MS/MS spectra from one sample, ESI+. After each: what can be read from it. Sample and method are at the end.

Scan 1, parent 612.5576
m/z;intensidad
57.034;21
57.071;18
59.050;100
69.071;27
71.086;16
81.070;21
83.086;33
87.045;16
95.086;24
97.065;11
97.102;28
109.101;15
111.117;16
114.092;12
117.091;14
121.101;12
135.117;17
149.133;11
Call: Low-mass fragments fit 149.133 C11H17+, 135.117 C10H15+, 121.101 C9H13+, 117.091 C6H13O2+, 114.092 C6H12NO+, 111.117 C8H15+, 109.101 C8H13+, 97.102 C7H13+, 97.065 C6H9O+, 95.086 C7H11+, 87.045 C4H7O2+, 83.086 C6H11+, 81.070 C6H9+, 71.086 C5H11+, 69.071 C5H9+, 59.050 C3H7O+, 57.071 C4H9+, 57.034 C3H5O+. Observed at 35.3 min.

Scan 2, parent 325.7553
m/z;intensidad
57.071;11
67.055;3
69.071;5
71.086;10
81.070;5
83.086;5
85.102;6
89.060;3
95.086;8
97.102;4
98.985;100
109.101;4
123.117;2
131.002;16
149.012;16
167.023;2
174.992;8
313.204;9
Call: Low-mass fragments fit 95.086 C7H11+, 85.102 C6H13+, 71.086 C5H11+, 57.071 C4H9+. Observed at 35.2 min.

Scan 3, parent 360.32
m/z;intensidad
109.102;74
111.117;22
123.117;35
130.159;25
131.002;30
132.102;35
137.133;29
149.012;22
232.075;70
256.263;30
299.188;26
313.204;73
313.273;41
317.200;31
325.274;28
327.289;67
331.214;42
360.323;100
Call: Low-mass fragments fit 137.133 C10H17+, 132.102 C6H14NO2+, 130.159 C8H20N+, 123.117 C9H15+, 111.117 C8H15+, 109.102 C8H13+. Observed at 35.3 min.

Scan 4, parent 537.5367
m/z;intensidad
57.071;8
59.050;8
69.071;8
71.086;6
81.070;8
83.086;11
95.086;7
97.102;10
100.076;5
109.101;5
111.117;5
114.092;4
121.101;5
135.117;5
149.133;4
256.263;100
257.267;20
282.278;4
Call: Low-mass fragments fit 121.101 C9H13+, 111.117 C8H15+, 109.101 C8H13+, 97.102 C7H13+, 95.086 C7H11+, 83.086 C6H11+, 81.070 C6H9+, 71.086 C5H11+, 69.071 C5H9+, 59.050 C3H7O+, 57.071 C4H9+. Observed at 35.4 min.

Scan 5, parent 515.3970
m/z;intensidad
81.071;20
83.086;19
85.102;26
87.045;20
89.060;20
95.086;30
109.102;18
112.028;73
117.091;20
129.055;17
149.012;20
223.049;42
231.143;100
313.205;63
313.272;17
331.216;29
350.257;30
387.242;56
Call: Low-mass fragments fit 129.055 C6H9O3+, 117.091 C6H13O2+, 109.102 C8H13+, 95.086 C7H11+, 89.060 C4H9O2+, 87.045 C4H7O2+, 85.102 C6H13+, 83.086 C6H11+, 81.071 C6H9+. Observed at 35.4 min.

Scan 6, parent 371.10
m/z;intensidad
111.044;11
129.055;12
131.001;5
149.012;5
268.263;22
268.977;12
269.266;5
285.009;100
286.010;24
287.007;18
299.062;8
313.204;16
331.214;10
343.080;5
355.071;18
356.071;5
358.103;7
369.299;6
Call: Reads as siloxane background ion. Confidence 0.95. Observed at 35.3 min.

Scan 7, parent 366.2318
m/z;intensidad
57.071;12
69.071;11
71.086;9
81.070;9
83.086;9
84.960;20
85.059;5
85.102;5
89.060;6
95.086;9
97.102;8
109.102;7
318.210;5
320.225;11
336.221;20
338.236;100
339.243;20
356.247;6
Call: Low-mass fragments fit 109.102 C8H13+, 97.102 C7H13+, 95.086 C7H11+, 89.060 C4H9O2+, 85.102 C6H13+, 83.086 C6H11+, 81.070 C6H9+, 71.086 C5H11+, 69.071 C5H9+. Observed at 35.4 min.

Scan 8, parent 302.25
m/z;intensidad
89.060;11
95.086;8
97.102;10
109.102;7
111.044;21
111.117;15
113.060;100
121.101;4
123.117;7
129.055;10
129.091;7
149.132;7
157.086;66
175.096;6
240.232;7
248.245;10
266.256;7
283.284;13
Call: Low-mass fragments fit 123.117 C9H15+, 111.117 C8H15+, 109.102 C8H13+, 97.102 C7H13+, 95.086 C7H11+, 89.060 C4H9O2+. Observed at 35.3 min.

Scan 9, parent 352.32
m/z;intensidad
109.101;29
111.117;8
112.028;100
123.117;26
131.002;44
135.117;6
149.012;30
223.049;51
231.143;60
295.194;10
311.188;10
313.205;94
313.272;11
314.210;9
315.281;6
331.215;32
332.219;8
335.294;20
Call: Low-mass fragments fit 135.117 C10H15+, 123.117 C9H15+, 111.117 C8H15+, 109.101 C8H13+. Observed at 35.2 min.

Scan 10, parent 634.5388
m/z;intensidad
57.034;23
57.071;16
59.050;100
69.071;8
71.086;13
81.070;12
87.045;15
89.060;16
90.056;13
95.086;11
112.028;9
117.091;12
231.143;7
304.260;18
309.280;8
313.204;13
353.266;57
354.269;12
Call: Low-mass fragments fit 117.091 C6H13O2+, 95.086 C7H11+, 90.056 C3H8NO2+, 89.060 C4H9O2+, 87.045 C4H7O2+, 81.070 C6H9+, 71.086 C5H11+, 69.071 C5H9+, 59.050 C3H7O+, 57.071 C4H9+. Observed at 35.3 min.

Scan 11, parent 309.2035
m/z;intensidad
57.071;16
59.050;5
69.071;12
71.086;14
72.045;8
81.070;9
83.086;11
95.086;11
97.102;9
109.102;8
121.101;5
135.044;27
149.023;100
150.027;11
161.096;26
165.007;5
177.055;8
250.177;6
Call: Low-mass fragments fit 109.102 C8H13+, 97.102 C7H13+, 95.086 C7H11+, 83.086 C6H11+, 81.070 C6H9+, 72.045 C3H6NO+, 71.086 C5H11+, 69.071 C5H9+, 59.050 C3H7O+, 57.071 C4H9+. Observed at 35.2 min.

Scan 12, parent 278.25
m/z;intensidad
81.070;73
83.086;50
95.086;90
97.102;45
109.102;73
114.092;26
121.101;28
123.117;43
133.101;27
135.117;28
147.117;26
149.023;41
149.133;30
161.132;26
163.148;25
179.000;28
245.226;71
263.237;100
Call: Low-mass fragments fit 123.117 C9H15+, 121.101 C9H13+, 114.092 C6H12NO+, 109.102 C8H13+, 97.102 C7H13+, 95.086 C7H11+, 83.086 C6H11+, 81.070 C6H9+. Observed at 35.3 min.

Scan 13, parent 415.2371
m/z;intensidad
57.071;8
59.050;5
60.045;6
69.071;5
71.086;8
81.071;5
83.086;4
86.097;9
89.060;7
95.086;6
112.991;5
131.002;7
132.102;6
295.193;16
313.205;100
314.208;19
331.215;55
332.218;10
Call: Low-mass fragments fit 95.086 C7H11+, 89.060 C4H9O2+, 86.097 C5H12N+, 81.071 C6H9+, 71.086 C5H11+, 60.045 C2H6NO+, 57.071 C4H9+. Observed at 35.3 min.

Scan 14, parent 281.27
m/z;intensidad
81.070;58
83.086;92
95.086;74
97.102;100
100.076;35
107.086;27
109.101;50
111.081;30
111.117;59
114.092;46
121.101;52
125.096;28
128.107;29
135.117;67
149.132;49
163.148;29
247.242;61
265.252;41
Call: Low-mass fragments fit 81.070 C6H9+. Observed at 35.4 min.

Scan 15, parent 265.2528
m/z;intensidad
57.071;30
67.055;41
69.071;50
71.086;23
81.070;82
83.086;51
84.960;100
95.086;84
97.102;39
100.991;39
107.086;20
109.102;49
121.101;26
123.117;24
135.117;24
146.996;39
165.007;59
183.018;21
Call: Low-mass fragments fit 135.117 C10H15+, 123.117 C9H15+, 121.101 C9H13+, 109.102 C8H13+, 107.086 C8H11+, 97.102 C7H13+, 95.086 C7H11+, 83.086 C6H11+, 81.070 C6H9+, 71.086 C5H11+, 69.071 C5H9+, 67.055 C5H7+, 57.071 C4H9+. Observed at 35.3 min.

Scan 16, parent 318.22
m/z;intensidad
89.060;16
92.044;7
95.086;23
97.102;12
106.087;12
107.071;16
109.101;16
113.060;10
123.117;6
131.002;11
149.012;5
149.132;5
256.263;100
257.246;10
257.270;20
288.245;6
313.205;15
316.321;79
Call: Low-mass fragments fit 123.117 C9H15+, 113.060 C6H9O2+, 109.101 C8H13+, 107.071 C4H11O3+, 106.087 C4H12NO2+, 97.102 C7H13+, 95.086 C7H11+, 89.060 C4H9O2+. Observed at 35.3 min.

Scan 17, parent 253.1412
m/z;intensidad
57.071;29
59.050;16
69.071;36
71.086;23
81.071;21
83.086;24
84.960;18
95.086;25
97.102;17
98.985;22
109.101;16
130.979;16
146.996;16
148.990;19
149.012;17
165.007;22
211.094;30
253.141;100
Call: Low-mass fragments fit 109.101 C8H13+, 97.102 C7H13+, 95.086 C7H11+, 83.086 C6H11+, 81.071 C6H9+, 71.086 C5H11+, 69.071 C5H9+, 59.050 C3H7O+, 57.071 C4H9+. Observed at 35.4 min.

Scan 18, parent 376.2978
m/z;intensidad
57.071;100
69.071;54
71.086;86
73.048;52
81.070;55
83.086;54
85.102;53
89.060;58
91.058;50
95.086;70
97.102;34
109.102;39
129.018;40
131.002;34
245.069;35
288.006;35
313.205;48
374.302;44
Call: Low-mass fragments fit 109.102 C8H13+, 97.102 C7H13+, 95.086 C7H11+, 89.060 C4H9O2+, 85.102 C6H13+, 83.086 C6H11+, 81.070 C6H9+, 71.086 C5H11+, 69.071 C5H9+. Observed at 35.3 min.

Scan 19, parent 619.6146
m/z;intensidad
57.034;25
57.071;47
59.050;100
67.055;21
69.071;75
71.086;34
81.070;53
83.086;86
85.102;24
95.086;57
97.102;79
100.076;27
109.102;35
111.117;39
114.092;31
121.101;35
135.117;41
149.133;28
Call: Low-mass fragments fit 149.133 C11H17+, 135.117 C10H15+, 121.101 C9H13+, 114.092 C6H12NO+, 111.117 C8H15+, 109.102 C8H13+, 100.076 C5H10NO+, 97.102 C7H13+, 95.086 C7H11+, 85.102 C6H13+, 83.086 C6H11+, 81.070 C6H9+, 71.086 C5H11+, 69.071 C5H9+, 67.055 C5H7+, 59.050 C3H7O+. Observed at 35.3 min.

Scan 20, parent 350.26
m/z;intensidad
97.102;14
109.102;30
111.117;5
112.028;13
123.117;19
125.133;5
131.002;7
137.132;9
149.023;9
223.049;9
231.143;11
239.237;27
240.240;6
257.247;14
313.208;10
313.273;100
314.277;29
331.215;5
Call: Low-mass fragments fit 137.132 C10H17+, 123.117 C9H15+, 111.117 C8H15+, 109.102 C8H13+, 97.102 C7H13+. Observed at 35.3 min.

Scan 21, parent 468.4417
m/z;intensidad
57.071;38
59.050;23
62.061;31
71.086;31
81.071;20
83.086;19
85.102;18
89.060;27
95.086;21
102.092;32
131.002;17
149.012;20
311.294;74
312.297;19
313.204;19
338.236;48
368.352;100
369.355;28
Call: Low-mass fragments fit 102.092 C5H12NO+, 95.086 C7H11+, 89.060 C4H9O2+, 85.102 C6H13+, 83.086 C6H11+, 81.071 C6H9+, 71.086 C5H11+, 62.061 C2H8NO+, 59.050 C3H7O+, 57.071 C4H9+. Observed at 35.4 min.

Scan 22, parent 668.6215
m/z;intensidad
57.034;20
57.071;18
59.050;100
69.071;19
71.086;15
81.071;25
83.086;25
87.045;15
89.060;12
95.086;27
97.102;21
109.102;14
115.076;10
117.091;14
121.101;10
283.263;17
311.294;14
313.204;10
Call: Low-mass fragments fit 121.101 C9H13+, 117.091 C6H13O2+, 115.076 C6H11O2+, 109.102 C8H13+, 97.102 C7H13+, 95.086 C7H11+, 89.060 C4H9O2+, 87.045 C4H7O2+, 83.086 C6H11+, 81.071 C6H9+, 71.086 C5H11+, 69.071 C5H9+, 59.050 C3H7O+, 57.034 C3H5O+. Observed at 35.4 min.

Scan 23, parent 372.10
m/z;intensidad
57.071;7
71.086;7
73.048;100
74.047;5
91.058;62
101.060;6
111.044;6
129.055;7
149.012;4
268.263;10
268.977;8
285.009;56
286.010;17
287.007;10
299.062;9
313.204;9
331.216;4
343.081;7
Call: Reads as siloxane background ion. Confidence 0.95. Observed at 35.2 min.

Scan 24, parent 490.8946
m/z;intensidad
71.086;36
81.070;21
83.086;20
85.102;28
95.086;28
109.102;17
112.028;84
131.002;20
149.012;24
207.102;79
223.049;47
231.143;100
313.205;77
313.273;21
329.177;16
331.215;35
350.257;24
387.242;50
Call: Low-mass fragments fit 109.102 C8H13+, 95.086 C7H11+, 85.102 C6H13+, 83.086 C6H11+, 81.070 C6H9+, 71.086 C5H11+. Observed at 35.4 min.

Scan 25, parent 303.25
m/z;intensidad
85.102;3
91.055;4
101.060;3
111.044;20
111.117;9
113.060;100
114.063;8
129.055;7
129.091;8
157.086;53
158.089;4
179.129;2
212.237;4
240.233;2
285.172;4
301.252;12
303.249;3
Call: No confident match or formula. Observed at 35.4 min.

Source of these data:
Organism: Theonella swinhoei
MS platform: Q Exactive
Preparation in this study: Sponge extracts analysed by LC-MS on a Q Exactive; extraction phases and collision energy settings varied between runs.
Title: Theonella swinhoei (white chemotype)
